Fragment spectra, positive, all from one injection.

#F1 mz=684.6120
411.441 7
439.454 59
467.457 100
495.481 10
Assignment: The ion is C41H82NO6+. This scan alone may not settle the call. Elutes at 25.2 min.

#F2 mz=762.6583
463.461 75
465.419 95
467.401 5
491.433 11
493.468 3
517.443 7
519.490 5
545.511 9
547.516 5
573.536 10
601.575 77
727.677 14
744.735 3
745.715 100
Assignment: Best ion formula, uncertain: C47H88NO6+. Elutes at 25.5 min.

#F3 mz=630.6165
250.253 12 C17H32N+
262.252 100 C18H32N+
264.268 10 C18H34N+
280.263 20 C18H34NO+
368.388 2
612.607 9 C42H78NO+
630.621 3 C42H80NO2+ (precursor)
Assignment: Tentatively the lipid Cer 42:2;O2 (C42H81NO3, [M+H-H2O]+). Elutes at 24.8 min.

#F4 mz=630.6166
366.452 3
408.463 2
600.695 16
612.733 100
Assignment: Reads as inorganic or metal-containing ion. This scan alone may not settle the call. Elutes at 24.5 min.

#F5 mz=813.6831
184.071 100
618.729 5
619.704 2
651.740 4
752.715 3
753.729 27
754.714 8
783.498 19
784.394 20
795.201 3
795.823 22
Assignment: Best ion formula, uncertain: C47H94N2O6P+. Some main peaks are unassigned, so the spectrum may be mixed. Elutes at 23.8 min.

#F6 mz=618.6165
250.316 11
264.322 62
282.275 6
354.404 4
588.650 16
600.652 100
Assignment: The ion is C41H80NO2+. This scan alone may not settle the call. Some main peaks are unassigned, so the spectrum may be mixed. Elutes at 25.0 min.

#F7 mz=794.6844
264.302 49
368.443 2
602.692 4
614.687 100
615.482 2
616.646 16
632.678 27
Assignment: Best ion formula, uncertain: C48H92NO7+. This scan alone may not settle the call. Elutes at 24.4 min.

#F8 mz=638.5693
262.251 10
264.268 8 C18H34N+
280.262 14 C18H34NO+
282.278 12 C18H36NO+
283.263 100 C18H35O2+
297.277 10 C19H37O2+
300.286 7
310.309 19 C20H40NO+
311.293 86 C20H39O2+
337.274 16 C21H37O3+
341.304 21 C21H41O3+
582.241 7
603.528 8
620.594 22
Assignment: Best ion formula, uncertain: C39H76NO5+. Elutes at 23.6 min.

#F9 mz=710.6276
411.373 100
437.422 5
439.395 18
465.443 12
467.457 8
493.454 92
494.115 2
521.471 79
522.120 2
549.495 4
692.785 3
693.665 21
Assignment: The ion is C43H84NO6+. This scan alone may not settle the call. Some main peaks are unassigned, so the spectrum may be mixed. Elutes at 25.3 min.

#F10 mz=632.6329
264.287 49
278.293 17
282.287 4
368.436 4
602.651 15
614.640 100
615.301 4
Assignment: Best ion formula, uncertain: C42H82NO2+. This scan alone may not settle the call. Some main peaks are unassigned, so the spectrum may be mixed. Elutes at 25.3 min.

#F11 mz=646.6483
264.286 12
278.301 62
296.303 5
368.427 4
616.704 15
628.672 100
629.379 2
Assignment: Best ion formula, uncertain: C43H84NO2+. This scan alone may not settle the call. Some main peaks are unassigned, so the spectrum may be mixed. Elutes at 25.6 min.

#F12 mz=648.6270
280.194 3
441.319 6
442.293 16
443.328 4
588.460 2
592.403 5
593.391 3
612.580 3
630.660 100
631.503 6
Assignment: Best ion formula, uncertain: C42H82NO3+. This scan alone may not settle the call. Elutes at 24.6 min.

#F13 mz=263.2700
104.992 4
132.138 100 C7H18NO+
Assignment: Best ion formula, uncertain: C14H35N2O2+. Elutes at 24.9 min.

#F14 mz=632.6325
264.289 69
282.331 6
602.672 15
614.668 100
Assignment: The ion is C42H82NO2+. This scan alone may not settle the call. Some main peaks are unassigned, so the spectrum may be mixed. Elutes at 25.4 min.

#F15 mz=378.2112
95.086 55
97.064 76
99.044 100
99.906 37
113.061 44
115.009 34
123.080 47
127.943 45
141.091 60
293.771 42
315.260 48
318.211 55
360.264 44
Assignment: Best ion formula, uncertain: C17H32NO8+. The call may need more than this one scan. Elutes at 25.1 min.

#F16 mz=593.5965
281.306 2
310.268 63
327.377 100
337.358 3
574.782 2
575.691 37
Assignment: The ion is C38H77N2O2+. This scan alone may not settle the call. Some main peaks are unassigned, so the spectrum may be mixed. Elutes at 24.0 min.

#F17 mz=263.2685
104.992 7
109.101 2
132.138 100 C7H18NO+
245.226 2
Assignment: Best ion formula, uncertain: C14H35N2O2+. Elutes at 24.7 min.

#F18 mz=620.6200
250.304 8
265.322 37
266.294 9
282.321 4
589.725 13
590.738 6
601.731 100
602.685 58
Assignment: Reads as inorganic or metal-containing ion. Elutes at 25.0 min.

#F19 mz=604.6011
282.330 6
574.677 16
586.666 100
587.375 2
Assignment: Best ion formula, uncertain: C40H78NO2+. This scan alone may not settle the call. Some main peaks are unassigned, so the spectrum may be mixed. Elutes at 24.5 min.

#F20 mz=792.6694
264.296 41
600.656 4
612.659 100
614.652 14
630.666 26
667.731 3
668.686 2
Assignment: The ion is C48H90NO7+. This scan alone may not settle the call. Elutes at 23.5 min.

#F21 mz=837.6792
146.982 10 C2H5NaO4P+
614.623 2
632.635 2
654.616 100
778.607 43 C44H86NNaO6P+
837.683 6 C47H95N2NaO6P+ (precursor)
Assignment: Probably SM 42:1;O2, C47H95N2O6P, as [M+Na]+. Elutes at 24.4 min.

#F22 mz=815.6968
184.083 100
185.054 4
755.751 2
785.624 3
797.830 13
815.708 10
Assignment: Best ion formula, uncertain: C47H96N2O6P+. This scan alone may not settle the call. Elutes at 23.7 min.

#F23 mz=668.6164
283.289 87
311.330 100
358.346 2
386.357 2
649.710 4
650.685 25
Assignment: The ion is C41H82NO5+. This scan alone may not settle the call. Elutes at 23.9 min.

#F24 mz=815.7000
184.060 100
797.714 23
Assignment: Best ion formula, uncertain: C47H96N2O6P+. This scan alone may not settle the call. Elutes at 24.6 min.

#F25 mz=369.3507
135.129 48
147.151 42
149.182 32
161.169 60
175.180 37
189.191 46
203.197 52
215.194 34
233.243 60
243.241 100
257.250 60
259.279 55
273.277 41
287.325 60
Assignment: Best ion formula, uncertain: C27H45+. This scan alone may not settle the call. Some main peaks are unassigned, so the spectrum may be mixed. Elutes at 25.4 min.

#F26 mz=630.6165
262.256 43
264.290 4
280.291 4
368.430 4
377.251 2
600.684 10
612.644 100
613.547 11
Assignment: The ion is C42H80NO2+. This scan alone may not settle the call. Some main peaks are unassigned, so the spectrum may be mixed. Elutes at 24.8 min.

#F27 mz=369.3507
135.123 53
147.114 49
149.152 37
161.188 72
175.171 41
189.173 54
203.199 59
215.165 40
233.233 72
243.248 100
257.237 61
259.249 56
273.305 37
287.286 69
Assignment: The ion is C27H45+. This scan alone may not settle the call. Some main peaks are unassigned, so the spectrum may be mixed. Elutes at 25.6 min.

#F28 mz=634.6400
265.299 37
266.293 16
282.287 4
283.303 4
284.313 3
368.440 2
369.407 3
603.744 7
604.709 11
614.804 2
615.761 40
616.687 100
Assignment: Reads as inorganic or metal-containing ion. Elutes at 25.4 min.

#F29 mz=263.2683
104.992 3
132.138 100 C7H18NO+
Assignment: Best ion formula, uncertain: C14H35N2O2+. Elutes at 25.0 min.

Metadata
Instrument: LTQ Velos ETD
Sample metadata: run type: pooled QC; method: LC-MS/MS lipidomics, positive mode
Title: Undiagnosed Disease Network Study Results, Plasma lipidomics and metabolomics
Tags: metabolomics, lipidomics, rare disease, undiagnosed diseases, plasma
